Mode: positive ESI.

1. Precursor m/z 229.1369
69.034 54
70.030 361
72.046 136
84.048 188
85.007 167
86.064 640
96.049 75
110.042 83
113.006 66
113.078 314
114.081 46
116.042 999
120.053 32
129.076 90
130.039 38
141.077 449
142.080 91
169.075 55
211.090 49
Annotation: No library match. Formula: undetermined. Low-mass fragments fit 69.034 C4H5O+. Eluted at 48 s.

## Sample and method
Species: Propionibacterium sp.
Mass spectrometer: impact HD
Preparation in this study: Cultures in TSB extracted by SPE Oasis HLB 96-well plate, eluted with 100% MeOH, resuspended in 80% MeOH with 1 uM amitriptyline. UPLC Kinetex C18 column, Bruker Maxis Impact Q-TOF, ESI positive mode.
Study design: Bacterial and fungal isolates from healthy human skin were grown in TSB and their culture extracts profiled by LC-MS/MS. The dataset is a metabolomic resource of individual isolates, with internal QC runs and no designed comparison groups.
Setting: human skin isolate
Medium: TSB
Material: culture extract of skin isolate
Extract: SPE HLB, 100% MeOH elution
Dataset: Human Skin Microbiome Isolates
Accession: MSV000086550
